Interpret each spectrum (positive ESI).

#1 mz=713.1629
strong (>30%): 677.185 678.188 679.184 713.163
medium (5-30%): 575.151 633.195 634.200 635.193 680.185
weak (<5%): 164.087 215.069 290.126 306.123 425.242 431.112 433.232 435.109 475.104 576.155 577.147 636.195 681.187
Neutral losses: HCl to 677.185, HPO3 to 633.195. No formula scored well. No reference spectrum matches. Eluted at 111 s.

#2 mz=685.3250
strong (>30%): 607.292 [C36H39N4O5+ loss of C2H6O3] 667.312 [C38H43N4O7+ loss of H2O] 668.318 685.325 [C38H45N4O8+ precursor]
medium (5-30%): 164.085 248.113 [C10H18NO6+] 276.110 [C14H16N2O4+•] 290.128 [C18H16N3O+] 403.217 [C29H27N2+] 530.319 565.242 [C30H35N3O8+•] 566.244 593.239 608.295 625.265 [C35H37N4O7+ loss of C3H8O] 635.284 649.192 650.189 651.192 669.319 682.386
weak (<5%): 643.279 [C35H39N4O8+ loss of C3H6]
Ion formula probably C38H45N4O8+. Estimated probability 0.59. Eluted at 175 s.

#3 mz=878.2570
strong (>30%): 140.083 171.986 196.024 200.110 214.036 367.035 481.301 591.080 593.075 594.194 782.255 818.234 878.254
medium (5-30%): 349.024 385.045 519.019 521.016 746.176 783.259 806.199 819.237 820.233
Neutral losses: C2H4O2 to 818.234. No formula scored well. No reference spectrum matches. Eluted at 174 s.

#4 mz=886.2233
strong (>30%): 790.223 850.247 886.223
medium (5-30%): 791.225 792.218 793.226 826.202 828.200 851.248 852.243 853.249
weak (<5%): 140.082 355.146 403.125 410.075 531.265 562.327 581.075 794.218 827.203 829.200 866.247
Neutral losses: HCl to 850.247, C2H4O2 to 826.202. No formula scored well. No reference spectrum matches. Eluted at 151 s.

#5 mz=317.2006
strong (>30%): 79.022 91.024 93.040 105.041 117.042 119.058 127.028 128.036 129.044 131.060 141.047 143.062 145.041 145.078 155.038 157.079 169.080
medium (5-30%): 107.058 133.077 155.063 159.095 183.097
Low-mass fragments fit 131.060 C8H7N2+, 129.044 C8H5N2+. No formula scored well. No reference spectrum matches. Eluted at 142 s.

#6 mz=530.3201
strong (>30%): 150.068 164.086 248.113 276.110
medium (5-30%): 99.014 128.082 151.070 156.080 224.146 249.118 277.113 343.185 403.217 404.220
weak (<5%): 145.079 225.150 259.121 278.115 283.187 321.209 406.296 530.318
Low-mass fragments fit 156.080 C11H10N+, 128.082 C5H10N3O+. No formula scored well. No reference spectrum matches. Eluted at 82 s.

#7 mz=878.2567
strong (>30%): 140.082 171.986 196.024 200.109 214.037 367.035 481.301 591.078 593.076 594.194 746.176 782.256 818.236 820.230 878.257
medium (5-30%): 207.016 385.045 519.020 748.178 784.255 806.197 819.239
Neutral losses: C2H4O2 to 818.236. No formula scored well. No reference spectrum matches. Eluted at 173 s.

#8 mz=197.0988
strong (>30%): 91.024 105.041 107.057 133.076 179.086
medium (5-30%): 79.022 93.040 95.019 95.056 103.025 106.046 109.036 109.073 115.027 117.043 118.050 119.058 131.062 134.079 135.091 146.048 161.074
No formula scored well. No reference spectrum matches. Eluted at 21 s.

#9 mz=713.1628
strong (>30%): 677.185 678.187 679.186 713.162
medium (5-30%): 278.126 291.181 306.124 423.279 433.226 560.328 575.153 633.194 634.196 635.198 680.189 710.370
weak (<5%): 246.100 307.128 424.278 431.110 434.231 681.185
Neutral losses: HCl to 677.185, HPO3 to 633.194. No formula scored well. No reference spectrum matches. Eluted at 117 s.

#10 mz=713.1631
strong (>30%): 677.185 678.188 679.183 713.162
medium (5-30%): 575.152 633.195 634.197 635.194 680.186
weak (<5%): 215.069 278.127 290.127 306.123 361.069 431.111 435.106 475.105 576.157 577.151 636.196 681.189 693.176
Neutral losses: HCl to 677.185, HPO3 to 633.195. No formula scored well. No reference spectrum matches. Eluted at 112 s.

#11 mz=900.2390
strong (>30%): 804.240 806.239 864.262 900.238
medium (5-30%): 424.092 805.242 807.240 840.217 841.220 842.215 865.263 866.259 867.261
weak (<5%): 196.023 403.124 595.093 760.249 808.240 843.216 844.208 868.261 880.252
Neutral losses: HCl to 864.262, C2H4O2 to 840.217. No formula scored well. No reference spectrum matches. Eluted at 174 s.

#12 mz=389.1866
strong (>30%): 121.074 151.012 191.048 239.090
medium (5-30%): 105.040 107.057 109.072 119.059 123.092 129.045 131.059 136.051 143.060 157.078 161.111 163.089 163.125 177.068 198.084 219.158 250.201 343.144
Neutral losses: C2H6O to 343.144. Low-mass fragments fit 143.060 C9H7N2+, 129.045 C8H5N2+, 123.092 C7H11N2+. No formula scored well. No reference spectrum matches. Eluted at 46 s.

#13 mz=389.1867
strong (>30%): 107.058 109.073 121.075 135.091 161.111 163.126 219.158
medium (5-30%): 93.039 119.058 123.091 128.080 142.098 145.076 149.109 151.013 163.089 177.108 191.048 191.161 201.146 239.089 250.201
Low-mass fragments fit 145.076 C9H9N2+, 135.091 C8H11N2+. No formula scored well. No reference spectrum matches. Eluted at 49 s.

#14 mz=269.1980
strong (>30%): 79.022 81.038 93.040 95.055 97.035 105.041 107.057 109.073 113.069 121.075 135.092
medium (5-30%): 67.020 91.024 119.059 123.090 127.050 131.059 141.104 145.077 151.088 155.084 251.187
Neutral losses: H2O to 251.187. Low-mass fragments fit 135.092 C8H11N2+, 127.050 C5H7N2O2+. No formula scored well. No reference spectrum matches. Eluted at 107 s.

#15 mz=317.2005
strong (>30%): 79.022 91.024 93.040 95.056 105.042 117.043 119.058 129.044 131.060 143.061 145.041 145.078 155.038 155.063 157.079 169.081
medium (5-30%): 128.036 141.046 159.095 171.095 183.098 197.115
Low-mass fragments fit 143.061 C9H7N2+, 131.060 C8H7N2+, 129.044 C8H5N2+. No formula scored well. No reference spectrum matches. Eluted at 140 s.

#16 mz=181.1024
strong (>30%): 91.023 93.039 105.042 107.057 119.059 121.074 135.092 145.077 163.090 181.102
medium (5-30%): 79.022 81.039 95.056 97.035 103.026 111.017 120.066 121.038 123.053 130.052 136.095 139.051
No formula scored well. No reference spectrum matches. Eluted at 35 s.

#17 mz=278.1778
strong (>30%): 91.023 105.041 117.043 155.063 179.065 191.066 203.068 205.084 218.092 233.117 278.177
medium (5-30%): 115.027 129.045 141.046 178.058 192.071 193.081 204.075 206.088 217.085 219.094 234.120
No formula scored well. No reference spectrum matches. Eluted at 26 s.

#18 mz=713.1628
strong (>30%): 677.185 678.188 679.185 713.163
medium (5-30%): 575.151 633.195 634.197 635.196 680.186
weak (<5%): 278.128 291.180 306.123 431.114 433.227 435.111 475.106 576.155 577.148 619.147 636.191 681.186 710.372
Neutral losses: HCl to 677.185, HPO3 to 633.195. No formula scored well. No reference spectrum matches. Eluted at 115 s.

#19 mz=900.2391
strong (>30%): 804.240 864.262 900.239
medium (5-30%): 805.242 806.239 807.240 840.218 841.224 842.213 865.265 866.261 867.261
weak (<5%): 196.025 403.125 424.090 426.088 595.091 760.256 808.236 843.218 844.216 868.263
Neutral losses: HCl to 864.262, C2H4O2 to 840.218. No formula scored well. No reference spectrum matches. Eluted at 176 s.

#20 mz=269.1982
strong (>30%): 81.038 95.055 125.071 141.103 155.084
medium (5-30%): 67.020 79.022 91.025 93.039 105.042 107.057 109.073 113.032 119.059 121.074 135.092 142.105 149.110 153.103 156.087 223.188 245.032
Low-mass fragments fit 153.103 C8H13N2O+, 135.092 C8H11N2+, 125.071 C6H9N2O+. No formula scored well. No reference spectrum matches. Eluted at 122 s.

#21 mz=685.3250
strong (>30%): 607.292 [C36H39N4O5+ loss of C2H6O3] 667.315 [C38H43N4O7+ loss of H2O] 668.317 685.323 [C38H45N4O8+ precursor]
medium (5-30%): 164.085 248.115 276.111 [C14H16N2O4+•] 290.126 403.216 [C29H27N2+] 507.239 565.246 566.244 [C37H32N3O3+] 593.241 608.295 625.265 [C35H37N4O7+ loss of C3H8O] 635.287 [C37H39N4O6+ loss of CH6O2] 643.283 644.285 649.191 669.320 682.386 683.384
Ion formula probably C38H45N4O8+. Estimated probability 0.59. Eluted at 173 s.

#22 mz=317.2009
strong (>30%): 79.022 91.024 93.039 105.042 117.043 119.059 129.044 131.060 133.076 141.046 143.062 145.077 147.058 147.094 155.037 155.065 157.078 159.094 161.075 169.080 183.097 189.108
Low-mass fragments fit 133.076 C8H9N2+, 129.044 C8H5N2+. No formula scored well. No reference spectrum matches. Eluted at 145 s.

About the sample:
Species: Moorena bouillonii
MS platform: impact HD
Study design: Crude extracts of field-collected -cultured Moorena bouillonii and related Lyngbya cyanobacteria from many tropical sites were profiled by LC-MS/MS for molecular networking. Samples include QC and analysis blanks; sites include shrimp-associated and non-associated collections.
Shrimp association: shrimp
Extract: dichloromethane-methanol (2:1)
Latitude and longitude as deposited: 15.16 N, 145.76 E
Setting: Saipan
Material: cyanobacterial biomass
Data set: Moorena bouillonii extracts
